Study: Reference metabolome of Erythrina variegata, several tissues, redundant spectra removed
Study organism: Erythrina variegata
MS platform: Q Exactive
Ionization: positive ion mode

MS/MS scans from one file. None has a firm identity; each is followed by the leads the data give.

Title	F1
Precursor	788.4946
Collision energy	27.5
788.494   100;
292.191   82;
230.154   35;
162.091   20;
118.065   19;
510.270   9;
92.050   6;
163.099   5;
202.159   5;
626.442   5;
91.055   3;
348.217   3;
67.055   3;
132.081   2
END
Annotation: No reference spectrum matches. No formula scored well. By mass alone: 118.065 C8H8N+, 92.050 C6H6N+.

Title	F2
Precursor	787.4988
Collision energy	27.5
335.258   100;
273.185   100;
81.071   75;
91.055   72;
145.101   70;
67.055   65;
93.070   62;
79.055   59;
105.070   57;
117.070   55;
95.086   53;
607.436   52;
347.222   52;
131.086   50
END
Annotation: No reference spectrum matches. No formula scored well. Precursor loses C6H12O6 to 607.436. By mass alone: 145.101 C11H13+, 131.086 C10H11+, 117.070 C9H9+, 105.070 C8H9+, 95.086 C7H11+, 93.070 C7H9+, 91.055 C7H7+, 81.071 C6H9+, 79.055 C6H7+.

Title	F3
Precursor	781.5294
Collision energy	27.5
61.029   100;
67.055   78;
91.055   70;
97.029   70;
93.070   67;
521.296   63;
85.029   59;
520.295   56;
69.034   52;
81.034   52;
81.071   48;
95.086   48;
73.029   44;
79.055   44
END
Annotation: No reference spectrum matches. No formula scored well. By mass alone: 97.029 C5H5O2+, 95.086 C7H11+, 93.070 C7H9+, 91.055 C7H7+, 85.029 C4H5O2+, 81.071 C6H9+, 81.034 C5H5O+, 79.055 C6H7+, 73.029 C3H5O2+, 69.034 C4H5O+.

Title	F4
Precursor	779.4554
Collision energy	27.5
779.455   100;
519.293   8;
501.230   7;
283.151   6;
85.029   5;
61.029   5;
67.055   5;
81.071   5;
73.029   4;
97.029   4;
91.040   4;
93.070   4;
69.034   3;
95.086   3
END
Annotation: Ion C40H68NaO13+, likely [M+Na]+ of C40H68O13; structure open. Estimated probability 0.81.
Peaks:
61.029 C2H5O2+
67.055 C5H7+
69.034 C4H5O+
73.029 C3H5O2+
81.071 C6H9+
85.029 C4H5O2+
91.040 C3H7O3+
93.070 C7H9+
95.086 C7H11+
97.029 C5H5O2+
283.151 C13H24NaO5+
501.230 C22H38NaO11+
519.293 C27H44NaO8+
779.455 precursor

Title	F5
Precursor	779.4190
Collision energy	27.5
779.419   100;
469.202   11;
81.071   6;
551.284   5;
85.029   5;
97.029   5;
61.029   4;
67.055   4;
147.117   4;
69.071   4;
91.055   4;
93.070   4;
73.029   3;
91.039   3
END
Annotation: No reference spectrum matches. No formula scored well. By mass alone: 147.117 C11H15+, 97.029 C5H5O2+, 93.070 C7H9+, 91.055 C7H7+, 91.039 C3H7O3+, 85.029 C4H5O2+, 81.071 C6H9+, 73.029 C3H5O2+.

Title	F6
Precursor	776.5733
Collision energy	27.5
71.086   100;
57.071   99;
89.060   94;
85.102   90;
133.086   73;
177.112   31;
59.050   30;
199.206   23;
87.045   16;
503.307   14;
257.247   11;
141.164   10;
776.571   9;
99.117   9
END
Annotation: Ion C38H82NO14+, likely [M+NH4]+ of C38H78O14; structure open. Likely class: Organooxygen compounds. Estimated probability 0.90.
Possible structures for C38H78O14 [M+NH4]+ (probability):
CCCCCCCCCCCCOCCOCCOCCOCCOCCOCCOCCOCCOCCOCCOCCOCCOCCO 0.47
not listed 0.53
Peaks:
57.071 C4H9+
59.050 C3H7O+
71.086 C5H11+
85.102 C6H13+
87.045 C4H7O2+
89.060 C4H9O2+
99.117 C7H15+
133.086 C6H13O3+
141.164 C10H21+
177.112 C8H17O4+
199.206 C13H27O+
257.247 C16H33O2+
503.307 C22H47O12+
776.571 precursor

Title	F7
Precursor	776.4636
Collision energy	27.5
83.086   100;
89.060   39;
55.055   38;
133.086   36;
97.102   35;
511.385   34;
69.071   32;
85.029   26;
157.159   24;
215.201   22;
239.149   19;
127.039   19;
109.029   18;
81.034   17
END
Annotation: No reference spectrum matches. No formula scored well. By mass alone: 157.159 C10H21O+, 133.086 C6H13O3+, 127.039 C6H7O3+, 109.029 C6H5O2+, 97.102 C7H13+, 89.060 C4H9O2+, 85.029 C4H5O2+, 83.086 C6H11+, 81.034 C5H5O+.

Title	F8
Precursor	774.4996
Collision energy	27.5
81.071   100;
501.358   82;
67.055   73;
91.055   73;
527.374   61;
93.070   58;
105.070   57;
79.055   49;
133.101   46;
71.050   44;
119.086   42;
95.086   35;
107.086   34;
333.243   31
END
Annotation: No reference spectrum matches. No formula scored well. By mass alone: 133.101 C10H13+, 119.086 C9H11+, 107.086 C8H11+, 105.070 C8H9+, 95.086 C7H11+, 93.070 C7H9+, 91.055 C7H7+, 81.071 C6H9+, 79.055 C6H7+.

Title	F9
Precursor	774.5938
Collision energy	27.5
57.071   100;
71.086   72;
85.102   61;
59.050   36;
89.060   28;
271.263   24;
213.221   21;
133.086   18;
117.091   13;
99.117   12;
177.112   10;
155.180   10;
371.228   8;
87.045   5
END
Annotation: Ion C39H84NO13+, likely [M+NH4]+ of C39H80O13; structure open. Estimated probability 0.77.
Possible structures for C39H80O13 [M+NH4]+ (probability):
CCCCCCCCCCCCCCCOCCOCCOCCOCCOCCOCCOCCOCCOCCOCCOCCOCCO 0.08
CCCCCCCCCCCCCOCC(C)OCC(C)OCCOCCOCCOCCOCCOCCOCCOCCOCCOCCO (in silico) 0.03
CCCCCCCCCCCCOCC(C)OCC(C)OCC(C)OCCOCCOCCOCCOCCOCCOCCOCCOCCO (in silico) 0.03
not listed 0.86
Peaks:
57.071 C4H9+
59.050 C3H7O+
71.086 C5H11+
85.102 C6H13+
87.045 C4H7O2+
89.060 C4H9O2+
99.117 C7H15+
117.091 C6H13O2+
133.086 C6H13O3+
155.180 C11H23+
177.112 C8H17O4+
213.221 C14H29O+
271.263 C17H35O2+
371.228 C16H35O9+

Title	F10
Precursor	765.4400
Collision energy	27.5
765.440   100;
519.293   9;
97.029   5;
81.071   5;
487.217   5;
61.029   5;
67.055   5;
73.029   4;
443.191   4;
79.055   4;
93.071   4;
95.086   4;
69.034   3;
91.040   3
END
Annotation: Ion C39H66NaO13+, likely [M+Na]+ of C39H66O13; structure open. Estimated probability 0.81.
Peaks:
61.029 C2H5O2+
67.055 C5H7+
69.034 C4H5O+
73.029 C3H5O2+
79.055 C6H7+
81.071 C6H9+
91.040 C3H7O3+
93.071 C7H9+
95.086 C7H11+
97.029 C5H5O2+
519.293 C27H44NaO8+
765.440 precursor

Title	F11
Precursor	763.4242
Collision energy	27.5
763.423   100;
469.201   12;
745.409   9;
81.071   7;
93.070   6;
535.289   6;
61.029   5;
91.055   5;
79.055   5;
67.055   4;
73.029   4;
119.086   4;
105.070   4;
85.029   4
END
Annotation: Ion formula probably C39H64NaO13+. Estimated probability 0.56.
Peaks:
61.029 C2H5O2+
67.055 C5H7+
73.029 C3H5O2+
79.055 C6H7+
81.071 C6H9+
85.029 C4H5O2+
91.055 C7H7+
93.070 C7H9+
105.070 C8H9+
119.086 C9H11+
763.423 precursor

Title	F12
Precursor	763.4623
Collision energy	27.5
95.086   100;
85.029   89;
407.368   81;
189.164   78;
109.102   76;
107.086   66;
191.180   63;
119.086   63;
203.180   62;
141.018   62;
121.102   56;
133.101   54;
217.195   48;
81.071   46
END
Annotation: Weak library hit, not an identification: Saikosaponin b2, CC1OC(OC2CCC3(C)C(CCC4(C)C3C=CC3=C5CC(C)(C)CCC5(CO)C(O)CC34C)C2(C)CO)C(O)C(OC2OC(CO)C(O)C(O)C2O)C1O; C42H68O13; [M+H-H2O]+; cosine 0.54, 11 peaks. No formula scored well. By mass alone: 141.018 C6H5O4+, 133.101 C10H13+, 121.102 C9H13+, 119.086 C9H11+, 109.102 C8H13+, 107.086 C8H11+, 95.086 C7H11+, 85.029 C4H5O2+, 81.071 C6H9+.

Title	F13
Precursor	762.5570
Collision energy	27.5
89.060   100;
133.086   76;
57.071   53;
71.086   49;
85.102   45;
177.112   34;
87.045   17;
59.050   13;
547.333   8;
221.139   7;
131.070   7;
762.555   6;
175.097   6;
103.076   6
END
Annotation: Ion C37H80NO14+, likely [M+NH4]+ of C37H76O14; structure open. Likely class: Organooxygen compounds. Estimated probability 0.87.
Possible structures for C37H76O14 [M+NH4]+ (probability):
CCCCCCCCCCCOCCOCCOCCOCCOCCOCCOCCOCCOCCOCCOCCOCCOCCO 0.46
not listed 0.54
Peaks:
57.071 C4H9+
59.050 C3H7O+
71.086 C5H11+
85.102 C6H13+
87.045 C4H7O2+
89.060 C4H9O2+
103.076 C5H11O2+
131.070 C6H11O3+
133.086 C6H13O3+
175.097 C8H15O4+
177.112 C8H17O4+
221.139 C10H21O5+
547.333 C24H51O13+
762.555 precursor

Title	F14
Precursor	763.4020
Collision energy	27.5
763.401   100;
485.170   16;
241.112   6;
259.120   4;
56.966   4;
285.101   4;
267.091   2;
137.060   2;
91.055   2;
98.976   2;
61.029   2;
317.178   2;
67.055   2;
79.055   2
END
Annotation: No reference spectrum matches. No formula scored well. By mass alone: 79.055 C6H7+.

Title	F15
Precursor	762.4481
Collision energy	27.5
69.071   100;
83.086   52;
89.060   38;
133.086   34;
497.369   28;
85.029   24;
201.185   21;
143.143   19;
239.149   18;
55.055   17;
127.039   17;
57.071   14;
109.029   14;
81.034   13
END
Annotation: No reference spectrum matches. No formula scored well. By mass alone: 143.143 C9H19O+, 133.086 C6H13O3+, 127.039 C6H7O3+, 109.029 C6H5O2+, 89.060 C4H9O2+, 85.029 C4H5O2+, 83.086 C6H11+, 81.034 C5H5O+.

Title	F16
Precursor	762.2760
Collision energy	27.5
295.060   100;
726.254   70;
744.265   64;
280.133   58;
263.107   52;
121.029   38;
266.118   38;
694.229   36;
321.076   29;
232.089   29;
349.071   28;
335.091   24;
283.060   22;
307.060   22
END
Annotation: Ion formula probably C40H44NO14+. Estimated probability 0.63.
Peaks:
121.029 C7H5O2+
232.089 C17H12O+•
263.107 C18H15O2+
266.118 C17H16NO2+
280.133 C18H18NO2+
283.060 C16H11O5+
295.060 C17H11O5+
307.060 C18H11O5+
321.076 C19H13O5+
335.091 C20H15O5+
349.071 C20H13O6+
694.229 C39H36NO11+
726.254 C40H40NO12+
744.265 C40H42NO13+

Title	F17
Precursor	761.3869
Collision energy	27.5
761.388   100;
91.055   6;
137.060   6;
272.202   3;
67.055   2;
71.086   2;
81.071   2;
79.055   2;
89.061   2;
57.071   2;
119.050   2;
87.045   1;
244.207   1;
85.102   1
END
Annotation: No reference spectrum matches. No formula scored well. By mass alone: 91.055 C7H7+, 87.045 C4H7O2+, 85.102 C6H13+, 81.071 C6H9+, 79.055 C6H7+.

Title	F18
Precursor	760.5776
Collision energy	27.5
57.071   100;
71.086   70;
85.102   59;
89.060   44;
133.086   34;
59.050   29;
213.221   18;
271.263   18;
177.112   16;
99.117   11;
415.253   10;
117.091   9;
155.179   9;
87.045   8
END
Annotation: Ion C38H82NO13+, likely [M+NH4]+ of C38H78O13; structure open. Estimated probability 0.76.
Possible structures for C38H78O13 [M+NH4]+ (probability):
CCCCCCCCCCOCC(C)OCC(C)OCC(C)OCC(C)OCCOCCOCCOCCOCCOCCOCCOCCO (in silico) 0.21
not listed 0.79
Peaks:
57.071 C4H9+
59.050 C3H7O+
71.086 C5H11+
85.102 C6H13+
87.045 C4H7O2+
89.060 C4H9O2+
99.117 C7H15+
117.091 C6H13O2+
133.086 C6H13O3+
155.179 C11H23+
177.112 C8H17O4+
213.221 C14H29O+
271.263 C17H35O2+
415.253 C18H39O10+

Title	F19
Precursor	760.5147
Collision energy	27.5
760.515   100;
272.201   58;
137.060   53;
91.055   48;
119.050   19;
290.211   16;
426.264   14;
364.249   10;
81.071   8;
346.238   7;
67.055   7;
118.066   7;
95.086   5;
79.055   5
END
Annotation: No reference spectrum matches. No formula scored well. By mass alone: 118.066 C8H8N+, 95.086 C7H11+, 91.055 C7H7+.

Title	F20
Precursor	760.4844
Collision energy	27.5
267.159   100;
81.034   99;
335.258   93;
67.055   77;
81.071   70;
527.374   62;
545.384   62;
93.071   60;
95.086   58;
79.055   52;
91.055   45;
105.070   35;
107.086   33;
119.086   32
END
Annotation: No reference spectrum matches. No formula scored well. By mass alone: 119.086 C9H11+, 107.086 C8H11+, 105.070 C8H9+, 95.086 C7H11+, 93.071 C7H9+, 91.055 C7H7+, 81.071 C6H9+, 81.034 C5H5O+, 79.055 C6H7+.

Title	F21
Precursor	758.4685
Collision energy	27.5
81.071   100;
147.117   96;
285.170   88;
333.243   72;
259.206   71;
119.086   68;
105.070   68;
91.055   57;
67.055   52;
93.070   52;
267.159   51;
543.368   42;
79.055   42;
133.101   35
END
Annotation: Ion C39H68NO13+, likely [M+NH4]+ of C39H64O13; structure open. Estimated probability 0.78.
Peaks:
67.055 C5H7+
79.055 C6H7+
81.071 C6H9+
91.055 C7H7+
93.070 C7H9+
105.070 C8H9+
119.086 C9H11+
133.101 C10H13+
147.117 C11H15+
259.206 C18H27O+
267.159 C15H23O4+
285.170 C15H25O5+
333.243 C21H33O3+

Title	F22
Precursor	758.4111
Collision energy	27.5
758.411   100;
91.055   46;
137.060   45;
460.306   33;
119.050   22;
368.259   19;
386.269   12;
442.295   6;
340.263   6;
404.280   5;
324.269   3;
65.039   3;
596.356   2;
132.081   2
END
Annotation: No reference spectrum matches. Formula candidates: C41H60NO12+ (92% of fragment height). If right, neutral C41H59NO12, [M+H]+. Assuming C41H60NO12+: peaks explained: 460.306 C27H42NO5+, 442.295 C27H40NO4+, 404.280 C24H38NO4+, 386.269 C24H36NO3+, 368.259 C24H34NO2+, 340.263 C23H34NO+, 324.269 C23H34N+, 137.060 C8H9O2+, 132.081 C9H10N+, 119.050 C8H7O+, 91.055 C7H7+, 65.039 C5H5+.

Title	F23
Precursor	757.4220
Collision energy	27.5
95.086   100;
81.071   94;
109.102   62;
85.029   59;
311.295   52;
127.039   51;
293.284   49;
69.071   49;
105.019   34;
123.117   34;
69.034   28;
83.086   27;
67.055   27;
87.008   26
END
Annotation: Ion formula probably C35H65O17+. Estimated probability 0.67.
Peaks:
67.055 C5H7+
69.034 C4H5O+
69.071 C5H9+
81.071 C6H9+
83.086 C6H11+
85.029 C4H5O2+
87.008 C3H3O3+
95.086 C7H11+
105.019 C3H5O4+
109.102 C8H13+
123.117 C9H15+
127.039 C6H7O3+
293.284 C20H37O+
311.295 C20H39O2+

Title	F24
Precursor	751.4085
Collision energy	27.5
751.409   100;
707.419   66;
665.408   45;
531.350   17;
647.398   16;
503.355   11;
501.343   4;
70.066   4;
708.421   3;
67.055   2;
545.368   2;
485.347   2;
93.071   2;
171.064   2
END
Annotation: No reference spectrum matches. No formula scored well. Precursor loses CO2 to 707.419, C3H2O3 to 665.408.

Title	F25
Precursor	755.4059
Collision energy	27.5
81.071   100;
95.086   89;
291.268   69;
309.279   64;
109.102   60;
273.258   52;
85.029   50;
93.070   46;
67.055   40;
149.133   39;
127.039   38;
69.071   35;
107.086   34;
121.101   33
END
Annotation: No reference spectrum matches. Formula candidates: C35H63O17+ (91% of fragment height). If right, neutral C35H62O17, [M+H]+. Assuming C35H63O17+: peaks explained: 309.279 C20H37O2+, 291.268 C20H35O+, 273.258 C20H33+, 149.133 C11H17+, 127.039 C6H7O3+, 121.101 C9H13+, 109.102 C8H13+, 107.086 C8H11+, 95.086 C7H11+, 93.070 C7H9+, 85.029 C4H5O2+, 81.071 C6H9+, 69.071 C5H9+, 67.055 C5H7+.

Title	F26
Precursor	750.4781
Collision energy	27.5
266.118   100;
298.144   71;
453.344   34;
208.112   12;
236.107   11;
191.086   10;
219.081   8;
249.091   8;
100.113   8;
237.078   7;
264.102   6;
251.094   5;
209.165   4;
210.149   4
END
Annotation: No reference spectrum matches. Formula candidates: C41H68NO11+ (92% of fragment height). If right, neutral C41H67NO11, [M+H]+. Assuming C41H68NO11+: assigned ions: 453.344 C23H49O8+, 298.144 C18H20NO3+, 266.118 C17H16NO2+, 264.102 C17H14NO2+, 249.091 C17H13O2+, 236.107 C16H14NO+, 219.081 C16H11O+, 208.112 C15H14N+, 191.086 C15H11+, 100.113 C6H14N+.

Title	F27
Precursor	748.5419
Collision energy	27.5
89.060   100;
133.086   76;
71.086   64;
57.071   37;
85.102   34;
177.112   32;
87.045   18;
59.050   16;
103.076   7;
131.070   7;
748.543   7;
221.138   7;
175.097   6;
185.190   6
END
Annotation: Tentatively CCCCCCCCCCOCCOCCOCCOCCOCCOCCOCCOCCOCCOCCOCCOCCOCCO or a related isomer (C36H74O14, [M+NH4]+). Likely class: Organooxygen compounds. Estimated probability 0.59.
Possible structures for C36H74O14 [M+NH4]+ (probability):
CCCCCCCCCCOCCOCCOCCOCCOCCOCCOCCOCCOCCOCCOCCOCCOCCO 0.59
not listed 0.41
Peaks:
57.071 C4H9+
59.050 C3H7O+
71.086 C5H11+
85.102 C6H13+
87.045 C4H7O2+
89.060 C4H9O2+
103.076 C5H11O2+
131.070 C6H11O3+
133.086 C6H13O3+
175.097 C8H15O4+
177.112 C8H17O4+
185.190 C12H25O+
221.138 C10H21O5+
748.543 precursor

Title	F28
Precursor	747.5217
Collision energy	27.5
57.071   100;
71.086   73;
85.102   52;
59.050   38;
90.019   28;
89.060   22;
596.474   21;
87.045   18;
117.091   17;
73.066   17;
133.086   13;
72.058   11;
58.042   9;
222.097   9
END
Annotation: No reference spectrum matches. No formula scored well. By mass alone: 133.086 C6H13O3+, 117.091 C6H13O2+, 89.060 C4H9O2+, 87.045 C4H7O2+, 85.102 C6H13+.

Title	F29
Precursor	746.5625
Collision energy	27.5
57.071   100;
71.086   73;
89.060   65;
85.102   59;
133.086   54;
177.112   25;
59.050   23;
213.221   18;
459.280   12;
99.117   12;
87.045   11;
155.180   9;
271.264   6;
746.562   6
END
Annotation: Ion C37H80NO13+, likely [M+NH4]+ of C37H76O13; structure open. Estimated probability 0.80.
Possible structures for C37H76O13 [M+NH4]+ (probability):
CCCCCCCCCCOCC(C)OCC(C)OCC(C)OCCOCCOCCOCCOCCOCCOCCOCCOCCO (in silico) 0.18
not listed 0.82
Peaks:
57.071 C4H9+
59.050 C3H7O+
71.086 C5H11+
85.102 C6H13+
87.045 C4H7O2+
89.060 C4H9O2+
99.117 C7H15+
133.086 C6H13O3+
155.180 C11H23+
177.112 C8H17O4+
213.221 C14H29O+
271.264 C17H35O2+
459.280 C20H43O11+
746.562 precursor
